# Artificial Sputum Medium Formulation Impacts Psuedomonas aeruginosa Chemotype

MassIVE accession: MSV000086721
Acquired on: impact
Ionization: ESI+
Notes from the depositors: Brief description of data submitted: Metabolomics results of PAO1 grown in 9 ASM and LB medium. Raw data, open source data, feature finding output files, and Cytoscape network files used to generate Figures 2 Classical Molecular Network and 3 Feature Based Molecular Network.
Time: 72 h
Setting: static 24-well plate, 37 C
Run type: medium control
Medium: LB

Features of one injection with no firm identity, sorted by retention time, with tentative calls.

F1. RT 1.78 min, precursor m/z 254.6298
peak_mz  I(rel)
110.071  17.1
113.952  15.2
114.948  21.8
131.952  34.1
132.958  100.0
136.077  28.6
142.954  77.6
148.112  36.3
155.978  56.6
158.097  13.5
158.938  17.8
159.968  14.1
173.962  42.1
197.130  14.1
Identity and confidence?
Likely inorganic or metal-containing ion. This scan alone may not settle the call.

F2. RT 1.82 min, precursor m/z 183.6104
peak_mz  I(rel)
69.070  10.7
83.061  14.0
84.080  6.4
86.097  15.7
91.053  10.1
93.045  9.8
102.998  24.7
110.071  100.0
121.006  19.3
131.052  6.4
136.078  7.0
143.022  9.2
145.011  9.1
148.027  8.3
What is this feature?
No formula scored well. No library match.

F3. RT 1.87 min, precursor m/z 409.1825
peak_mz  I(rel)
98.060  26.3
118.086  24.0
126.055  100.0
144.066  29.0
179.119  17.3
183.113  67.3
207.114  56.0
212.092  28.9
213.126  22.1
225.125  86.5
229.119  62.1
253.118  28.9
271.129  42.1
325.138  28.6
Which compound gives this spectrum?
Precursor loses C6H12O6 to 229.119. By mass alone: 144.066 C6H10NO3+, 126.055 C6H8NO2+, 118.086 C5H12NO2+, 98.060 C5H8NO+. No formula scored well. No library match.
